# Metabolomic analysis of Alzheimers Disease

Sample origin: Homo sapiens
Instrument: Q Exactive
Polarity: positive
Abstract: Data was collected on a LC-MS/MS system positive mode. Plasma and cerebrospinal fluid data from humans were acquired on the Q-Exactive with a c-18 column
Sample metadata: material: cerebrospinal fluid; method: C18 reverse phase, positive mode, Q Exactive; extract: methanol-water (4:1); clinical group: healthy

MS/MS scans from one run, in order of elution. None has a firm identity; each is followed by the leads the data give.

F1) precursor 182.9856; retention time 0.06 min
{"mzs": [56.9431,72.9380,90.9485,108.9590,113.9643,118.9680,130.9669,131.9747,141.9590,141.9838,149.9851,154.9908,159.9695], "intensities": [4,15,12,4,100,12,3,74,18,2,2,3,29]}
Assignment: Reads as inorganic or metal-containing ion.

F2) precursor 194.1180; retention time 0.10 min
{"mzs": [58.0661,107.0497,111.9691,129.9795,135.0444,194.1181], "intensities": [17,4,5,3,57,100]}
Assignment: Tentatively (4-carboxyphenyl)methyl-trimethylazanium, C[N+](C)(C)Cc1ccc(C(=O)O)cc1 (C11H16NO2, [M]+).
Peaks: 194.1181 precursor; 135.0444 C8H7O2+ loss of C3H9N; 107.0497 C7H7O+ loss of C4H9NO; 58.0661 C3H8N+
Structure candidates for C11H16NO2 [M]+, most likely first: (4-carboxyphenyl)methyl-trimethylazanium, C[N+](C)(C)Cc1ccc(C(=O)O)cc1: 58%; (3-carboxyphenyl)methyl-trimethylazanium, C[N+](C)(C)Cc1cccc(C(=O)O)c1: 6%; something else: 36%

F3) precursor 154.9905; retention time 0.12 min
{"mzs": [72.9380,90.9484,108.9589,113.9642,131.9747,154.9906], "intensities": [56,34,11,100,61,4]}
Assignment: Reads as inorganic or metal-containing ion.

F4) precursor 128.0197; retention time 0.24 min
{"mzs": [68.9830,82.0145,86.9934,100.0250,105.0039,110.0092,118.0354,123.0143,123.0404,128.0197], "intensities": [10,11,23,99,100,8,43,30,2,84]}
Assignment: Probably not a sample metabolite as such: magnesium adduct ion, MgC3H6NO3+.

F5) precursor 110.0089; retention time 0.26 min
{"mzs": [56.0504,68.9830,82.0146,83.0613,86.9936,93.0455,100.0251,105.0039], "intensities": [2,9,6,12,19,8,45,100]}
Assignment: Probably not a sample metabolite as such: magnesium adduct ion, MgC3H4NO2+.

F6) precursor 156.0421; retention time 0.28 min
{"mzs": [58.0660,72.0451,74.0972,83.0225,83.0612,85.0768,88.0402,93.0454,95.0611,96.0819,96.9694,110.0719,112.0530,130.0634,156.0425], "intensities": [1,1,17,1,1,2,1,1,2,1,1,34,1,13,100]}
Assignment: Ion formula probably C3H11NO4P+. This spectrum alone may not be enough to confirm it.

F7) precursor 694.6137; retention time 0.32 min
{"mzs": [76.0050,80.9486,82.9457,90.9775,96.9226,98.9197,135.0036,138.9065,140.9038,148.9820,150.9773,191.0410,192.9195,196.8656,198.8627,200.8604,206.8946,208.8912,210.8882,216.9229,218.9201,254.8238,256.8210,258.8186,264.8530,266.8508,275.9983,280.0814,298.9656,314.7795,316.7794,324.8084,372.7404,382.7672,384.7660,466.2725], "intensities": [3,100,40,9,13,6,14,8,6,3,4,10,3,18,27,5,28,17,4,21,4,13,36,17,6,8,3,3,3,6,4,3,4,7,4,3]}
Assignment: Reads as inorganic or metal-containing ion.

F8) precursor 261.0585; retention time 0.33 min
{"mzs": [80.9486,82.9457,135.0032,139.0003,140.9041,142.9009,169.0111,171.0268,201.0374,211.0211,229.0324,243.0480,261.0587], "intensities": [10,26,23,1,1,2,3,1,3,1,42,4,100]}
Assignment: Likely formula C8H14O8 ([M+Na]+, ion C8H14NaO8+).

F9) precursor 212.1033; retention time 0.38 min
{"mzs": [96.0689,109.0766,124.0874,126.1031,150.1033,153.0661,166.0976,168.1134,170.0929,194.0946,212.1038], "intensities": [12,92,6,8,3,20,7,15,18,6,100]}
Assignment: [M+H]+ of C9H13N3O3, probably N-Acetyl-3-methylhistidine, CC(=O)NC(Cc1cncn1C)C(=O)O.
Peaks: 212.1038 precursor; 170.0929 C7H12N3O2+ loss of C2H2O; 168.1134 C8H14N3O+ loss of CO2; 166.0976 C8H12N3O+ loss of CH2O2; 153.0661 C7H9N2O2+ (piece *C(Cc1cncn1C)C(=O)O); 126.1031 C6H12N3+ loss of C3H2O3; 124.0874 C6H10N3+ loss of C3H4O3; 109.0766 C6H9N2+
Structure candidates for C9H13N3O3 [M+H]+, most likely first: N-Acetyl-3-methylhistidine, CC(=O)NC(Cc1cncn1C)C(=O)O: 71%; N-Acetyl-1-methyl-histidine, CC(=O)NC(Cc1cn(C)cn1)C(=O)O: 7%; something else: 22%

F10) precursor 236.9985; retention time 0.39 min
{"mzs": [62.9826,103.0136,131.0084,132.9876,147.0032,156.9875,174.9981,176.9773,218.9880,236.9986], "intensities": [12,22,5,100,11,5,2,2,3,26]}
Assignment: Candidate ion formulas, none certain: C7H10O5PS+ (score 0.30, explains 48%).

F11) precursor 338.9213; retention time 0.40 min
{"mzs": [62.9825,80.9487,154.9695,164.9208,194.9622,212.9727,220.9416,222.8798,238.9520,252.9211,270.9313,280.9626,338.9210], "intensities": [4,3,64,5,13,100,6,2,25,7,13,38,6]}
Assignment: Reads as inorganic or metal-containing ion.

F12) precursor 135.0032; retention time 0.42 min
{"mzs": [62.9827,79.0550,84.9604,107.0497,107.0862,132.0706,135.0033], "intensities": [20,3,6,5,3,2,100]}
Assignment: No annotation.

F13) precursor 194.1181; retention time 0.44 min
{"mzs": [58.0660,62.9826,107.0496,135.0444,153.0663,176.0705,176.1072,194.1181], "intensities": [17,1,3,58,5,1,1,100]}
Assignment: Tentatively (4-carboxyphenyl)methyl-trimethylazanium, C[N+](C)(C)Cc1ccc(C(=O)O)cc1 (C11H16NO2, [M]+).
Peaks: 194.1181 precursor; 135.0444 C8H7O2+ loss of C3H9N; 107.0496 C7H7O+ loss of C4H9NO; 58.0660 C3H8N+
Structure candidates for C11H16NO2 [M]+, most likely first: (4-carboxyphenyl)methyl-trimethylazanium, C[N+](C)(C)Cc1ccc(C(=O)O)cc1: 57%; (3-carboxyphenyl)methyl-trimethylazanium, C[N+](C)(C)Cc1cccc(C(=O)O)c1: 6%; something else: 37%

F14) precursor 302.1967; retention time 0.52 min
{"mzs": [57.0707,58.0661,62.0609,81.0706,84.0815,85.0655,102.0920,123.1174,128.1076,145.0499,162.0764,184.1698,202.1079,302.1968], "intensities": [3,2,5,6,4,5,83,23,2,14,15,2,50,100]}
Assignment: [M+H]+ of C15H27NO5; a weak lead is CC1(C)CC(OC(=O)CCC(=O)O)CC(C)(C)N1CCO or something close to it.
Peaks: 302.1968 precursor; 202.1079 C9H16NO4+; 162.0764 C6H12NO4+; 145.0499 C6H9O4+; 123.1174 C9H15+; 102.0920 C5H12NO+; 85.0655 C5H9O+; 84.0815 C5H10N+; 81.0706 C6H9+; 62.0609 C2H8NO+
Structure candidates for C15H27NO5 [M+H]+, most likely first: CC1(C)CC(O)CC(C)(C)N1CCOC(=O)CCC(=O)O: 30%; CC1(C)CC(OC(=O)CCC(=O)O)CC(C)(C)N1CCO: 30%; something else: 40%

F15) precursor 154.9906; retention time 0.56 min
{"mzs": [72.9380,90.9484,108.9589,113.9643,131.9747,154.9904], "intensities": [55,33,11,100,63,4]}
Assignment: Reads as inorganic or metal-containing ion.

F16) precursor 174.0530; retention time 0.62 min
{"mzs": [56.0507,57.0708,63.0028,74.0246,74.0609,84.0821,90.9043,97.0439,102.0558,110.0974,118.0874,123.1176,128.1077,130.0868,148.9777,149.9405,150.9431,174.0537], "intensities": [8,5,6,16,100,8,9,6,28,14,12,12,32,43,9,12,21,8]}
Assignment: Fragments with one fitting formula: 102.0558 C4H8NO2+, 74.0609 C3H8NO+, 74.0246 C2H4NO2+.
